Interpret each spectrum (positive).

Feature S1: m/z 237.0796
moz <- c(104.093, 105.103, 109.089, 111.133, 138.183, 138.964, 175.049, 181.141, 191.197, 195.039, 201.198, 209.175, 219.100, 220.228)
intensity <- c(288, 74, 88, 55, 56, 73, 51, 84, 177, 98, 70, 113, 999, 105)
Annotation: Ion formula probably C12H14ClN2O+. A better scan would help confirm this. tR 602 s.

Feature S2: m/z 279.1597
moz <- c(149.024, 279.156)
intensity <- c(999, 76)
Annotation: Likely formula C16H22O4 ([M+H]+, ion C16H23O4+). Class: Benzene and substituted derivatives. Confidence 0.89. tR 556 s.
Fragment ions: 149.024: C8H5O3+
Structure candidates for C16H22O4 [M+H]+, most likely first: Dibutyl phthalate, CCCCOC(=O)c1ccccc1C(=O)OCCCC 0.23; Diisobutyl phthalate, CC(C)COC(=O)c1ccccc1C(=O)OCC(C)C 0.08; Octyl hydrogen phthalate, CCCCCCCCOC(=O)c1ccccc1C(=O)O 0.05; something else 0.64

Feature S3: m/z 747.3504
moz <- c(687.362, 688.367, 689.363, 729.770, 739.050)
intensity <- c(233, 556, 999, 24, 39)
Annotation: Candidate ion formulas, none certain: C42H55N2O6S2+ (77% of fragment height). tR 594 s.

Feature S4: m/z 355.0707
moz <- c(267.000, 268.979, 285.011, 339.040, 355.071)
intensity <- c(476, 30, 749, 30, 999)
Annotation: Likely siloxane background ion. Confidence 0.95. tR 513 s.

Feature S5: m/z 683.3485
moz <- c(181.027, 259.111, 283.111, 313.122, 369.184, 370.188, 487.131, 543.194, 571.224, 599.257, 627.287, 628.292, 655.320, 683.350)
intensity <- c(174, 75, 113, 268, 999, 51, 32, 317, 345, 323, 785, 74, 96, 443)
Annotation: Ion formula probably C35H57O9P2+. Another ion of the same compound would help confirm this. Confidence 0.72. tR 509 s.
Fragment ions: 181.027: C5H10O5P+; 259.111: C12H20O4P+; 283.111: C14H20O4P+; 313.122: C15H22O5P+; 543.194: C25H37O9P2+; 571.224: C27H41O9P2+; 599.257: C29H45O9P2+ loss of C6H12; 627.287: C31H49O9P2+ loss of C4H8; 655.320: C33H53O9P2+ loss of C2H4; 683.350: C35H57O9P2+ (precursor)

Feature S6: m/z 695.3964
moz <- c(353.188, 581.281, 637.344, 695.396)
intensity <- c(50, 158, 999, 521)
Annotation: Candidate ion formulas, none certain: C32H59N2O14+ (94% of fragment height). tR 551 s.

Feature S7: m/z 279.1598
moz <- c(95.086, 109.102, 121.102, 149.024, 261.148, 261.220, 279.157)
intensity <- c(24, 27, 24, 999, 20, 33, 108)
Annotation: [M+H]+ of C16H22O4; a weak lead is Dibutyl phthalate, CCCCOC(=O)c1ccccc1C(=O)OCCCC or something close to it. Confidence 0.51. tR 531 s.
Fragment ions: 149.024: C8H5O3+; 279.157: C16H23O4+ (precursor)
Structure candidates for C16H22O4 [M+H]+, most likely first: Dibutyl phthalate, CCCCOC(=O)c1ccccc1C(=O)OCCCC 0.51; Diisobutyl phthalate, CC(C)COC(=O)c1ccccc1C(=O)OCC(C)C 0.07; MEHP, CCCCC(CC)COC(=O)c1ccccc1C(=O)O 0.05; something else 0.37

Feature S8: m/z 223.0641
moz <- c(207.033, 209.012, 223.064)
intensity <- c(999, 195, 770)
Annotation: Likely siloxane background ion. Confidence 0.95. tR 609 s.

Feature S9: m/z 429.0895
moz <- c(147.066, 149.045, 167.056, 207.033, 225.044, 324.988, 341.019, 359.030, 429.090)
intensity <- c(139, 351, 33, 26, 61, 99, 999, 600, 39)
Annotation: Likely siloxane background ion. Confidence 0.95. tR 558 s.

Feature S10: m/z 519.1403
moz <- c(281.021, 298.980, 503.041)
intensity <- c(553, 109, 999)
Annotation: Likely siloxane background ion. A better scan would help confirm this. Confidence 0.93. tR 520 s.

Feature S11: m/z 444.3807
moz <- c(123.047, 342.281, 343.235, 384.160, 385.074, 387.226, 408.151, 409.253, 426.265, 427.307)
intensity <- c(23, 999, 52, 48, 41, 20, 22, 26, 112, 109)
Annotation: Ion formula probably C24H50N3O4+. A better scan would help confirm this. Some main peaks are unassigned, so the spectrum may be mixed. tR 582 s.

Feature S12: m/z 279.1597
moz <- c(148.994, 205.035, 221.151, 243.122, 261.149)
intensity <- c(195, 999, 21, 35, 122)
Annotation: Composition C16H23O4+; not identified further. A better scan would help confirm this. Some main peaks are unassigned, so the spectrum may be mixed. tR 497 s.

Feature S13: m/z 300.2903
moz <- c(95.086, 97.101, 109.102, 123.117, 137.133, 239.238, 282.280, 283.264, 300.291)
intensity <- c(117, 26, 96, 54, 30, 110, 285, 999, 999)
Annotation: [M+H]+ of C18H37NO2; probably Palmitoylethanolamide, CCCCCCCCCCCCCCCC(=O)NCCO or a near isomer. Class: Organonitrogen compounds. Confidence 0.74. tR 530 s.
Fragment ions: 95.086: C7H11+; 109.102: C8H13+; 123.117: C9H15+; 239.238: C16H31O+ loss of C2H7NO; 282.280: C18H36NO+ loss of H2O; 283.264: C18H35O2+ loss of NH3; 300.291: C18H38NO2+ (precursor)
Structure candidates for C18H37NO2 [M+H]+, most likely first: Palmitoylethanolamide, CCCCCCCCCCCCCCCC(=O)NCCO 0.74; 2-aminoethyl hexadecanoate, CCCCCCCCCCCCCCCC(=O)OCCN 0.04; something else 0.22

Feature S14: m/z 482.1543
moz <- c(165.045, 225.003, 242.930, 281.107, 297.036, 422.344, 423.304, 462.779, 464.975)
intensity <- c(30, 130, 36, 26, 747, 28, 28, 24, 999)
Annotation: Likely siloxane background ion. A better scan would help confirm this. Confidence 0.93. tR 566 s.

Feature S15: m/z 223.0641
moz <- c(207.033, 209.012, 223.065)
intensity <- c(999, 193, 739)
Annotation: Likely siloxane background ion. A better scan would help confirm this. Confidence 0.93. tR 520 s.

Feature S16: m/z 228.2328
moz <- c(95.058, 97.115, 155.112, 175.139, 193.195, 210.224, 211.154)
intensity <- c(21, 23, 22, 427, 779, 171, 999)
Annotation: Ion formula probably C14H30NO+. A better scan would help confirm this. tR 589 s.

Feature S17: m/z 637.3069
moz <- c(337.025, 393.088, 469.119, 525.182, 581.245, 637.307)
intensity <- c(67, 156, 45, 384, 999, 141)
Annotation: Candidate ion formulas, none certain: C29H49O15+ (92% of fragment height). The first would be C29H48O15 as [M+H]+. Under C29H49O15+: main product ions: 581.245 C25H41O15+, 525.182 C21H33O15+, 469.119 C17H25O15+, 393.088 C11H21O15+, 337.025 C7H13O15+. Precursor loses C4H8 to 581.245. tR 503 s.

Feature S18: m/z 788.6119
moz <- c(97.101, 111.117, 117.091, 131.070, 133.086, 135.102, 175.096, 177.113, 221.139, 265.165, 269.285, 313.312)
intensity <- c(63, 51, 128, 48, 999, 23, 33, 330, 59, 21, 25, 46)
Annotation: [M+NH4]+ of C40H82O13; a weak lead is CCCCCCCCCCCCCCCCOCCOCCOCCOCCOCCOCCOCCOCCOCCOCCOCCOCCO or something close to it. Class: Organooxygen compounds. Confidence 0.58. tR 579 s.
Fragment ions: 97.101: C7H13+; 111.117: C8H15+; 117.091: C6H13O2+; 131.070: C6H11O3+; 133.086: C6H13O3+; 177.113: C8H17O4+; 221.139: C10H21O5+; 313.312: C20H41O2+
Structure candidates for C40H82O13 [M+NH4]+, most likely first: CCCCCCCCCCCCCCCCOCCOCCOCCOCCOCCOCCOCCOCCOCCOCCOCCOCCO 0.58; CCCCCCCCC(CCCCCC)COCCOCCOCCOCCOCCOCCOCCOCCOCCOCCOCCOCCO 0.04; something else 0.38

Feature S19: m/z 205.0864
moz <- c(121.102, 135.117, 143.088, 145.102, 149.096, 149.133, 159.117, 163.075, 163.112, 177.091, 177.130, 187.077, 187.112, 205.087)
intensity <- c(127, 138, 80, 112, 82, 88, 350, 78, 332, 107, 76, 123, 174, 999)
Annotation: Ion formula probably C12H13O3+. A better scan would help confirm this. tR 592 s.

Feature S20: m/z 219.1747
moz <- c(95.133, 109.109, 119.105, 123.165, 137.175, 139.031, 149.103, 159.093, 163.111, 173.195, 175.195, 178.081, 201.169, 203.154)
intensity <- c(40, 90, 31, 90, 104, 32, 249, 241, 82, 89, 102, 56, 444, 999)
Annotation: Ion formula probably C15H23O+. A better scan would help confirm this. tR 548 s.

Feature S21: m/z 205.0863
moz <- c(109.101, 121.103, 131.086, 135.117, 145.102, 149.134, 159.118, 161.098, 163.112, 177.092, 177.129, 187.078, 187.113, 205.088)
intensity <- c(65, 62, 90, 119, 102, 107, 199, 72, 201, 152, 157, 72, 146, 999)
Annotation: Ion formula probably C12H13O3+. A better scan would help confirm this. tR 540 s.

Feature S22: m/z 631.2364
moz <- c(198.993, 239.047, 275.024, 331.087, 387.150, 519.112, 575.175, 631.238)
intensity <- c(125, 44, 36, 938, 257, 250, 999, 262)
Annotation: Candidate ion formulas, none certain: C36H41O6P2+ (100% of fragment height). Precursor loses C4H8 to 575.175. tR 561 s.

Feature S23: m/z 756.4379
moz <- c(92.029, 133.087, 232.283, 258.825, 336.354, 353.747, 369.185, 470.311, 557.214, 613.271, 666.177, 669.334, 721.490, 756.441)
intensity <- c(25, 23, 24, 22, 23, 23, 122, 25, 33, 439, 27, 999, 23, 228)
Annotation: Candidate ion formulas, none certain: C35H66NO16+ (59% of fragment height). tR 485 s.

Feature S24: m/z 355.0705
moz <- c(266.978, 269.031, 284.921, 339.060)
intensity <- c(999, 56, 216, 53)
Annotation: Likely inorganic or metal-containing ion. Confidence 0.80. tR 607 s.

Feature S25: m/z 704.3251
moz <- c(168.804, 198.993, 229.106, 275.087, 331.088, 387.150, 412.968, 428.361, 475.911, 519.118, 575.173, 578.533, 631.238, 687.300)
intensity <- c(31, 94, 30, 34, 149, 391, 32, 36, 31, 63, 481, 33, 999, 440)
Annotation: Candidate ion formulas, none certain: C31H50N3O15+ (72% of fragment height). Precursor loses NH3 to 687.300. tR 593 s.

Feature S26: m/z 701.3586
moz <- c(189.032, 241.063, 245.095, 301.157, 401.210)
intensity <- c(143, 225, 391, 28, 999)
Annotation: Ion formula probably C35H59O10P2+. Confidence 0.75. tR 511 s.
Fragment ions: 189.032: C7H10O4P+; 241.063: C11H14O4P+; 245.095: C11H18O4P+; 401.210: C20H34O6P+

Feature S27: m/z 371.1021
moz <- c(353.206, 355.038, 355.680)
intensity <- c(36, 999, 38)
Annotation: Likely siloxane background ion. A better scan would help confirm this. Confidence 0.93. tR 532 s.

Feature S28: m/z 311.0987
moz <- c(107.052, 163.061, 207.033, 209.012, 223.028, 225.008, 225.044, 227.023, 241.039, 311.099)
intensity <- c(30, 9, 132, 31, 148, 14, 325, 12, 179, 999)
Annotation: Likely siloxane background ion. Confidence 0.95. tR 491 s.

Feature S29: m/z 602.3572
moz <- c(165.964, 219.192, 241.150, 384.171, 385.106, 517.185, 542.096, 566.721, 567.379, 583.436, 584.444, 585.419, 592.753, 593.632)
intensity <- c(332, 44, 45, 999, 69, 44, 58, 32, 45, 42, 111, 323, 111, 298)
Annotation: Composition C34H49N3NaO5+; not identified further. A better scan would help confirm this. tR 552 s.

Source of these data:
Organism or sample type: Homo sapiens
Acquired on: LTQ Velos ETD
Clinical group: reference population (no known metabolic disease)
Method: lipidomics LC-MS/MS positive mode
Material: cerebrospinal fluid
Study: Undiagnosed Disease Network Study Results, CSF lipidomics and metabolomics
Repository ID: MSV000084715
